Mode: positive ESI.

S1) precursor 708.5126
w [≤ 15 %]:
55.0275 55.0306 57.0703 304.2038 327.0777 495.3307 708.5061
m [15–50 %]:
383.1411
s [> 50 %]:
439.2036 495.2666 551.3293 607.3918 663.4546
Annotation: Neutral losses: C2H7N to 663.4546. Low-mass fragments fit 57.0703 C4H9+. Candidate ion formulas, none certain: C44H71NO4P+ (93% of fragment height). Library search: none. Elutes at 0.9 min. Energy setting: 30.

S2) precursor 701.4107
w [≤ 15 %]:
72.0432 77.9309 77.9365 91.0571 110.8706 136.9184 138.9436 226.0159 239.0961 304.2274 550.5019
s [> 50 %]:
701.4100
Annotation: Ion formula C42H63KO4P+; adduct and structure open. This ion alone may not settle the call. Elutes at 0.9 min. Energy setting: 30.

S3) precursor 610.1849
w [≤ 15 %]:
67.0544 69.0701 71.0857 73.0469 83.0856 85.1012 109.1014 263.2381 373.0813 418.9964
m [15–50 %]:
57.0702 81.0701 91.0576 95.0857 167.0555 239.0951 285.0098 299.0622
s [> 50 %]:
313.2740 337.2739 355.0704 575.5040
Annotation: Likely siloxane background ion. This scan alone may not settle the call. Elutes at 0.9 min. Energy setting: 30.

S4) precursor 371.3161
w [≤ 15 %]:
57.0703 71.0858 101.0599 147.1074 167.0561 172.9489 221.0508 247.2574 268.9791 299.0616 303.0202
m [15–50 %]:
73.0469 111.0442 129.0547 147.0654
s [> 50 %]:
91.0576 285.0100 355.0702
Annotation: Ion formula C22H43O4+; adduct and structure open. Some main peaks are unassigned, so the spectrum may be mixed. Elutes at 0.9 min. Energy setting: 30.

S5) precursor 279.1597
w [≤ 15 %]:
57.0703 [C4H9+] 167.0341 205.0869 223.0753
s [> 50 %]:
149.0236 [C8H5O3+]
Annotation: Tentatively Dibutyl phthalate, CCCCOC(=O)c1ccccc1C(=O)OCCCC or a related isomer (C16H22O4, [M+H]+). Likely class: Benzene and substituted derivatives. Elutes at 0.9 min. Energy setting: 30.
Ranked candidates for C16H22O4 [M+H]+: Dibutyl phthalate, CCCCOC(=O)c1ccccc1C(=O)OCCCC 48%; Octyl hydrogen phthalate, CCCCCCCCOC(=O)c1ccccc1C(=O)O 7%; Diisobutyl phthalate, CC(C)COC(=O)c1ccccc1C(=O)OCC(C)C 6%; Butyl isobutyl phthalate, CCCCOC(=O)c1ccccc1C(=O)OCC(C)C 4%; other 35%

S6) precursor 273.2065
w [≤ 15 %]:
57.0703 [C4H9+] 81.0701 85.0651 [C5H9O+] 95.0860 [C7H11+] 97.0651 [C6H9O+] 109.1014 [C8H13+] 131.0854 [C10H11+] 147.1172 [C11H15+] 161.0815 [C7H13O4+] 199.1328 [C11H19O3+ loss of C4H10O] 199.1495 214.2539 245.2269 255.1790
m [15–50 %]:
69.0337 [C4H5O+] 69.0701 [C5H9+] 155.0702 255.2112
s [> 50 %]:
115.0392 [C5H7O3+] 115.0755 [C6H11O2+] 143.0706 [C7H11O3+] 171.1019 [C9H15O3+]
Annotation: Ion C15H29O4+, likely [M+H]+ of C15H28O4; structure open. Likely class: Fatty Acyls. Elutes at 0.9 min. Energy setting: 30.

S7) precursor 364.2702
w [≤ 15 %]:
55.0545 [C4H7+] 57.0702 [C4H9+] 83.0857 89.0595 111.0444 [C6H7O2+] 200.2326 229.1442 247.1541 [C12H23O5+] 273.1688
m [15–50 %]:
101.0963 [C6H13O+] 211.1331 215.8314
s [> 50 %]:
155.0705 [C8H11O3+]
Annotation: Ion C18H38NO6+, likely [M+NH4]+ of C18H34O6; structure open. Elutes at 0.9 min. Energy setting: 30.
Ranked candidates for C18H34O6 [M+NH4]+: bis(2-butoxyethyl) hexanedioate, CCCCOCCOC(=O)CCCCC(=O)OCCOCCCC 30%; CCCCOCCOC(=O)C(CCC)C(=O)OCCOCCCC (in silico) 5%; 7-butoxy-5-(2-butoxyethoxycarbonyl)heptanoic acid, CCCCOCCOC(=O)C(CCCC(=O)O)CCOCCCC 3%; other 62%

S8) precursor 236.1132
w [≤ 15 %]:
57.0338 [C3H5O+] 117.0548 141.0005 219.0478
s [> 50 %]:
159.0655 [C7H11O4+ loss of C2H7NO2]
Annotation: [M+NH4]+ of C9H14O6, probably triacetin, CC(=O)OCC(COC(C)=O)OC(C)=O. Elutes at 0.9 min. Energy setting: 30.
Ranked candidates for C9H14O6 [M+NH4]+: triacetin, CC(=O)OCC(COC(C)=O)OC(C)=O 80%; 1,1-diacetyloxypropan-2-yl acetate, CC(=O)OC(C)C(OC(C)=O)OC(C)=O 8%; other 12%

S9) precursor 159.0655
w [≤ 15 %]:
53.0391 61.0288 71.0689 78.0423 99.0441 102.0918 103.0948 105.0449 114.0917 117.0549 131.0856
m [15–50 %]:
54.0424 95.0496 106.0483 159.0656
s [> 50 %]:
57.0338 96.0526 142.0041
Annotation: Best ion formula, uncertain: C7H11O4+. Possibly formed in the source. Some main peaks are unassigned, so the spectrum may be mixed. Elutes at 0.9 min. Energy setting: 30.

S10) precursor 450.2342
w [≤ 15 %]:
55.0546 83.0493 111.0442 [C6H7O2+] 127.0756 129.0549 173.0811 [C8H13O4+] 199.0970 217.1073 [C10H17O5+] 261.1337 345.1544 389.1811 [C18H29O9+ loss of C2H7NO]
s [> 50 %]:
155.0704 [C8H11O3+] 433.2072 [C20H33O10+ loss of NH3]
Annotation: [M+NH4]+ of C20H32O10, probably 1,4,7,14,17,20-hexaoxacyclohexacosane-8,13,21,26-tetrone, O=C1CCCCC(=O)OCCOCCOC(=O)CCCCC(=O)OCCOCCO1. Likely class: Carboxylic acids and derivatives. Elutes at 1.0 min. Energy setting: 30.
Ranked candidates for C20H32O10 [M+NH4]+: 1,4,7,14,17,20-hexaoxacyclohexacosane-8,13,21,26-tetrone, O=C1CCCCC(=O)OCCOCCOC(=O)CCCCC(=O)OCCOCCO1 72%; other 28%

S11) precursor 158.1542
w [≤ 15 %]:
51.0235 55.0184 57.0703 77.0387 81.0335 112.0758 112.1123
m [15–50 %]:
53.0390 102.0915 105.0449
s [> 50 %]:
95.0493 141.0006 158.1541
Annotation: Ion C9H20NO+, likely [M+H]+ of C9H19NO; structure open. Some main peaks are unassigned, so the spectrum may be mixed. Elutes at 1.0 min. Energy setting: 30.

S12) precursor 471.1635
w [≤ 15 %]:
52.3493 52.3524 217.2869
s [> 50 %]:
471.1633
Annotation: Ion formula C20H32KO10+; adduct and structure open. This ion alone may not settle the call. Elutes at 1.0 min. Energy setting: 30.

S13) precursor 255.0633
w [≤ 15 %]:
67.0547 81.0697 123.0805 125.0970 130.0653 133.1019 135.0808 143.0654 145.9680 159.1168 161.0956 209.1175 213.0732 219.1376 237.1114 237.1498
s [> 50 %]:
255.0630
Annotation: Best ion formula, uncertain: C10H16KO5+. This ion alone may not settle the call. Elutes at 1.0 min. Energy setting: 30.

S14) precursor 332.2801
w [≤ 15 %]:
55.0546 [C4H7+] 57.0703 [C4H9+] 59.0494 66.9380 67.0544 69.0702 [C5H9+] 81.0700 93.0700 [C7H9+] 97.0645 [C6H9O+] 125.0959 149.0601 149.1328 [C11H17+] 153.2026 209.1905
m [15–50 %]:
83.0858 [C6H11+] 107.0858 [C8H11+] 109.1013 [C8H13+] 121.1013 [C9H13+] 153.1277 [C10H17O+]
s [> 50 %]:
95.0856 [C7H11+] 135.1170 [C10H15+] 191.1798
Annotation: Ion C18H38NO4+, likely [M+NH4]+ of C18H34O4; structure open. Elutes at 1.0 min. Energy setting: 30.
Ranked candidates for C18H34O4 [M+NH4]+: CC(C)CC(C)(C#CC(C)(CC(C)C)OCCO)OCCO 29%; other 71%

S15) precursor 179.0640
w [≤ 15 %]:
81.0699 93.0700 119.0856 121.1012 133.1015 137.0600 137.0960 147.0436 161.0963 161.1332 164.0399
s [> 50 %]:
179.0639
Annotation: Low-mass fragments fit 119.0856 C9H11+, 93.0700 C7H9+. Formula: undetermined. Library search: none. Elutes at 1.0 min. Energy setting: 30.

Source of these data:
Species: Arabidopsis thaliana
Acquired on: Thermo Q Exactive HF hybrid Orbitrap
Sample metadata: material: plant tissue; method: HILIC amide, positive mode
Dataset: Arabidopsis Nit1 knockout metabolomics
Repository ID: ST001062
